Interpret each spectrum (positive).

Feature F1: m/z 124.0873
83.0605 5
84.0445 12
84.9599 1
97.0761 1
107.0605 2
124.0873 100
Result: Composition C6H10N3+; not identified further. It comes off at 384 s.

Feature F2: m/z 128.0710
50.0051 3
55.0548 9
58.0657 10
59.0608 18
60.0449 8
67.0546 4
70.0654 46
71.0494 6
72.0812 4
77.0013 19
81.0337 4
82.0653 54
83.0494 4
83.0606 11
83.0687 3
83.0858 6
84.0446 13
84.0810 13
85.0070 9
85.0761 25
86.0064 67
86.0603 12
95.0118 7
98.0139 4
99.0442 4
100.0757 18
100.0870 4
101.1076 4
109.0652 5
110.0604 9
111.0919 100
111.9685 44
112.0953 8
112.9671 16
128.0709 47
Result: Ion formula probably C6H10NO2+. Much of the strong signal is not assigned to this ion. It comes off at 385 s.

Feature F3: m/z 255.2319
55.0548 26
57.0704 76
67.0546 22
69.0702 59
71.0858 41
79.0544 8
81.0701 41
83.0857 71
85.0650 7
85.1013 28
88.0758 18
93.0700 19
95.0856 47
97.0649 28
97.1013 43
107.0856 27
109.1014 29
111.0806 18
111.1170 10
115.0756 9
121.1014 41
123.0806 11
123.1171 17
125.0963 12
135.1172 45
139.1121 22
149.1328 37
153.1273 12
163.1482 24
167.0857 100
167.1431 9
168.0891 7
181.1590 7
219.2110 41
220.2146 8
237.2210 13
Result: Composition C16H31O2+; not identified further. Class: Fatty Acyls. It comes off at 387 s.
Peak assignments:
  55.0548 = C4H7+
  57.0704 = C4H9+ (C12H22O2 lost)
  67.0546 = C5H7+ (C11H24O2 lost)
  69.0702 = C5H9+ (C11H22O2 lost)
  71.0858 = C5H11+ (C11H20O2 lost)
  79.0544 = C6H7+ (C10H24O2 lost)
  81.0701 = C6H9+ (C10H22O2 lost)
  83.0857 = C6H11+ (C10H20O2 lost)
  85.0650 = C5H9O+ (C11H22O lost)
  85.1013 = C6H13+ (C10H18O2 lost)
  93.0700 = C7H9+ (C9H22O2 lost)
  95.0856 = C7H11+ (C9H20O2 lost)
  97.0649 = C6H9O+ (C10H22O lost)
  97.1013 = C7H13+ (C9H18O2 lost)
  107.0856 = C8H11+ (C8H20O2 lost)
  109.1014 = C8H13+ (C8H18O2 lost)
  111.0806 = C7H11O+ (C9H20O lost)
  111.1170 = C8H15+ (C8H16O2 lost)
  115.0756 = C6H11O2+ (C10H20 lost)
  121.1014 = C9H13+ (C7H18O2 lost)
  123.0806 = C8H11O+ (C8H20O lost)
  123.1171 = C9H15+ (C7H16O2 lost)
  125.0963 = C8H13O+ (C8H18O lost)
  135.1172 = C10H15+ (C6H16O2 lost)
  139.1121 = C9H15O+ (C7H16O lost)
  153.1273 = C10H17O+ (C6H14O lost)
  167.1431 = C11H19O+ (C5H12O lost)
  181.1590 = C12H21O+ (C4H10O lost)
  219.2110 = C16H27+ (2 H2O lost)
  237.2210 = C16H29O+ (H2O lost)

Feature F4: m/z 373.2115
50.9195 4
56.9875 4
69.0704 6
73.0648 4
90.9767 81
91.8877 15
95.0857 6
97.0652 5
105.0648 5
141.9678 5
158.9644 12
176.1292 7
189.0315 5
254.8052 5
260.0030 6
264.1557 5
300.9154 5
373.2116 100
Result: Small ions: 97.0652 C6H9O+, 95.0857 C7H11+, 73.0648 C4H9O+, 69.0704 C5H9+. It comes off at 388 s.

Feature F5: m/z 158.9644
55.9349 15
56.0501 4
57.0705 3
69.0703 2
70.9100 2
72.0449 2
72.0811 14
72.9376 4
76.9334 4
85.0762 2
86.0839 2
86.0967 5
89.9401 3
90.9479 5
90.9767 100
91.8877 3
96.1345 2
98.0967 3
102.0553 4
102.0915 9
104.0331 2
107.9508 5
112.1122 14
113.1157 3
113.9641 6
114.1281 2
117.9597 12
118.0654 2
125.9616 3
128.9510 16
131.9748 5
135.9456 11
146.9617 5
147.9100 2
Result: Likely inorganic or metal-containing ion. It comes off at 389 s.

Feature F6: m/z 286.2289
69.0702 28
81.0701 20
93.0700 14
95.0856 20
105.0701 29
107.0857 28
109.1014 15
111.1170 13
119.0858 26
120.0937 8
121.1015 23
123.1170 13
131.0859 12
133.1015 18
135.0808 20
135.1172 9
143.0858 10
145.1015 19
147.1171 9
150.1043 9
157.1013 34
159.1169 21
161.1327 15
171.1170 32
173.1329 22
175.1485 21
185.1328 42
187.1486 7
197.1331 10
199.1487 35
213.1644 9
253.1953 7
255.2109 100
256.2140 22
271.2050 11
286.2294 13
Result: Small ions: 173.1329 C13H17+, 171.1170 C13H15+, 161.1327 C12H17+, 159.1169 C12H15+, 157.1013 C12H13+, 147.1171 C11H15+, 145.1015 C11H13+, 143.0858 C11H11+, 135.1172 C10H15+, 133.1015 C10H13+, 131.0859 C10H11+, 123.1170 C9H15+, 121.1015 C9H13+, 119.0858 C9H11+, 111.1170 C8H15+, 109.1014 C8H13+, 107.0857 C8H11+, 105.0701 C8H9+, 95.0856 C7H11+, 93.0700 C7H9+, 81.0701 C6H9+, 69.0702 C5H9+. It comes off at 391 s.

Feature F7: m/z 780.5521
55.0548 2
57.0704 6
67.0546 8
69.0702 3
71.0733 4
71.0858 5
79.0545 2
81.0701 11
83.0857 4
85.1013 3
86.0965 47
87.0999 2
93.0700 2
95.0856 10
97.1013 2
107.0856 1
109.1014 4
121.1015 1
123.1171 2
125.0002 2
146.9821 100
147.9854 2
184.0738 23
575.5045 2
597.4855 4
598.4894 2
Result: Ion formula probably C44H79NO8P+. Much of the strong signal is not assigned to this ion. It comes off at 392 s.

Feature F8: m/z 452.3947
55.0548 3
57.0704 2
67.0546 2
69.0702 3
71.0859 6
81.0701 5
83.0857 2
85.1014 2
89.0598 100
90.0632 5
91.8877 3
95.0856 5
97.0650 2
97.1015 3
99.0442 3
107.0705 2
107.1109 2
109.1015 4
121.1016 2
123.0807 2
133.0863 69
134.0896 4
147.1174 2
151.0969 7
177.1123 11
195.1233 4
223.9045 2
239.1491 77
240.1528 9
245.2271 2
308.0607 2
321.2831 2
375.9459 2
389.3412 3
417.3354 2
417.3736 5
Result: Likely CCCCCCCCCCCCCCOCCOCCOCCOCCOCCO or a close isomer (C24H50O6, [M+NH4]+). Class: Organooxygen compounds. It comes off at 392 s.
Ranked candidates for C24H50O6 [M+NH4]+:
  CCCCCCCCCCCCCCOCCOCCOCCOCCOCCO 0.73
  something else 0.27
Peak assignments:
  71.0859 = C5H11+
  81.0701 = C6H9+
  95.0856 = C7H11+
  109.1015 = C8H13+
  151.0969 = C6H15O4+
  195.1233 = C8H19O5+
  239.1491 = C10H23O6+

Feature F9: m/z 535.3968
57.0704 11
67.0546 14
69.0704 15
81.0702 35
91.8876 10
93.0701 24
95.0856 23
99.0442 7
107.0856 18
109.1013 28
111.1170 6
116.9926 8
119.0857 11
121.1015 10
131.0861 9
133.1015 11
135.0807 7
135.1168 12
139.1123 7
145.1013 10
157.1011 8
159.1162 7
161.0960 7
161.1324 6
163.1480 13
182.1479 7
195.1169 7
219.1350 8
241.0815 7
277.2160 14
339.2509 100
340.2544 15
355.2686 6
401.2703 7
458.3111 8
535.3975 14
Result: Small ions: 163.1480 C12H19+, 161.1324 C12H17+, 161.0960 C11H13O+, 157.1011 C12H13+, 145.1013 C11H13+, 139.1123 C9H15O+, 135.1168 C10H15+, 135.0807 C9H11O+, 133.1015 C10H13+, 131.0861 C10H11+, 121.1015 C9H13+, 119.0857 C9H11+, 111.1170 C8H15+, 109.1013 C8H13+, 107.0856 C8H11+, 99.0442 C5H7O2+, 95.0856 C7H11+, 93.0701 C7H9+, 81.0702 C6H9+, 69.0704 C5H9+, 67.0546 C5H7+, 57.0704 C4H9+. Tentative formulas, best first: C30H56NaO6+ 0.09. It comes off at 392 s.

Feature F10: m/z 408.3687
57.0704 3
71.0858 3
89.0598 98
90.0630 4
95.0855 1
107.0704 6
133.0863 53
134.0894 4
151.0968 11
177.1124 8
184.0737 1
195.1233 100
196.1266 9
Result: Tentatively 2-[2-[2-(2-tetradecoxyethoxy)ethoxy]ethoxy]ethanol, CCCCCCCCCCCCCCOCCOCCOCCOCCO or a related isomer (C22H46O5, [M+NH4]+). Class: Organooxygen compounds. It comes off at 393 s.
Ranked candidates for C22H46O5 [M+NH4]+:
  2-[2-[2-(2-tetradecoxyethoxy)ethoxy]ethoxy]ethanol, CCCCCCCCCCCCCCOCCOCCOCCOCCO 0.64
  something else 0.36
Peak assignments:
  107.0704 = C4H11O3+
  151.0968 = C6H15O4+
  195.1233 = C8H19O5+

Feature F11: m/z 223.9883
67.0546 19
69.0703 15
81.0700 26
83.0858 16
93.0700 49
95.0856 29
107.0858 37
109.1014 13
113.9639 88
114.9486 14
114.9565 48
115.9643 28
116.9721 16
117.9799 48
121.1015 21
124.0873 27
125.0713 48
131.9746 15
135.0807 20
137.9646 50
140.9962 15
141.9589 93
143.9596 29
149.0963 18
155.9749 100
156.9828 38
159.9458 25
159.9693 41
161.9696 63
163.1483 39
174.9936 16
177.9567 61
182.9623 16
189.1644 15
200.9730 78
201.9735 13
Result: Likely inorganic or metal-containing ion. It comes off at 394 s.

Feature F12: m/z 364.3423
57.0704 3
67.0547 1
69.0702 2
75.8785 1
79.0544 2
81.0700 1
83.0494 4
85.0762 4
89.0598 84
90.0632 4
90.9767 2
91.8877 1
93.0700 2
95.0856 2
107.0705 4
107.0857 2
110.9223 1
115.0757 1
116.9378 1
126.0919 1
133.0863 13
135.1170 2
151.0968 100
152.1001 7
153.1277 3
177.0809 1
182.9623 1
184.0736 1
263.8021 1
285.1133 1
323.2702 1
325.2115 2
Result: Tentatively 2-[2-(2-tetradecoxyethoxy)ethoxy]ethanol, CCCCCCCCCCCCCCOCCOCCOCCO or a related isomer (C20H42O4, [M+NH4]+). Class: Organooxygen compounds. It comes off at 395 s.
Ranked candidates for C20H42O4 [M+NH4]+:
  2-[2-(2-tetradecoxyethoxy)ethoxy]ethanol, CCCCCCCCCCCCCCOCCOCCOCCO 0.57
  something else 0.43
Peak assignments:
  151.0968 = C6H15O4+

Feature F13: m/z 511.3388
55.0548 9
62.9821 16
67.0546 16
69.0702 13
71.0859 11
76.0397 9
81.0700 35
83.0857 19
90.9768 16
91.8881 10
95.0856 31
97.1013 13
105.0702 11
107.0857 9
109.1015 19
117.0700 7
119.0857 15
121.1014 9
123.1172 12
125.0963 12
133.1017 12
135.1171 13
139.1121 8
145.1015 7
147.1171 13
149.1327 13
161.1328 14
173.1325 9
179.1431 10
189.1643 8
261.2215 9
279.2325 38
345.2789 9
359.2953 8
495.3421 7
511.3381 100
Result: Small ions: 173.1325 C13H17+, 161.1328 C12H17+, 149.1327 C11H17+, 147.1171 C11H15+, 145.1015 C11H13+, 139.1121 C9H15O+, 135.1171 C10H15+, 133.1017 C10H13+, 125.0963 C8H13O+, 123.1172 C9H15+, 121.1014 C9H13+, 119.0857 C9H11+, 117.0700 C9H9+, 109.1015 C8H13+, 107.0857 C8H11+, 105.0702 C8H9+, 97.1013 C7H13+, 95.0856 C7H11+, 83.0857 C6H11+, 81.0700 C6H9+, 76.0397 C2H6NO2+, 71.0859 C5H11+, 69.0702 C5H9+, 67.0546 C5H7+, 55.0548 C4H7+. Tentative formulas, best first: C27H47N2O7+ 0.18. It comes off at 395 s.

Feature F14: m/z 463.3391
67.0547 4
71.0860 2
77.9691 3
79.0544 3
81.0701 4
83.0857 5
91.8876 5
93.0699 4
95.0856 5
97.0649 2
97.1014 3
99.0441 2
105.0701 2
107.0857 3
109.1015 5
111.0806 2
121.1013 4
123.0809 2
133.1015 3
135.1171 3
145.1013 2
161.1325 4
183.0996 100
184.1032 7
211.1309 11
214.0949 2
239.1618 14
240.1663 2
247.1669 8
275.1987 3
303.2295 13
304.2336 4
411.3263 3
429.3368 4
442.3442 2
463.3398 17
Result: Small ions: 109.1015 C8H13+, 95.0856 C7H11+. It comes off at 396 s.

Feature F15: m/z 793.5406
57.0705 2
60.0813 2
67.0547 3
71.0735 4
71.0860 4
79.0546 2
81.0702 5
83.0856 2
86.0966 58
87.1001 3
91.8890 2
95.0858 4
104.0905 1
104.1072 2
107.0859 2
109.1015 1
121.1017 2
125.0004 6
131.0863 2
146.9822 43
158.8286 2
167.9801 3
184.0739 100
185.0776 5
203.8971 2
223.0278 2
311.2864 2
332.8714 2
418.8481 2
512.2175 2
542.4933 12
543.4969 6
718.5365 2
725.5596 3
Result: Small ions: 86.0966 C5H12N+, 81.0702 C6H9+. It comes off at 396 s.

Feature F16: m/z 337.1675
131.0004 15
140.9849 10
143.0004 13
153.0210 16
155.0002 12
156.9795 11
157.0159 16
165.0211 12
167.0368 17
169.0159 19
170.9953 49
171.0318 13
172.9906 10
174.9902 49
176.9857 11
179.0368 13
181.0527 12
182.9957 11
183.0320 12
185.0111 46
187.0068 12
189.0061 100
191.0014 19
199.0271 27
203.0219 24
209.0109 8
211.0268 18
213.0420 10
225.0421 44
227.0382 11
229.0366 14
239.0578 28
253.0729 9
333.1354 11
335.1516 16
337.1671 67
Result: Likely metal adduct ion. It comes off at 396 s.

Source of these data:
Source: Homo sapiens
MS platform: Q Exactive
Study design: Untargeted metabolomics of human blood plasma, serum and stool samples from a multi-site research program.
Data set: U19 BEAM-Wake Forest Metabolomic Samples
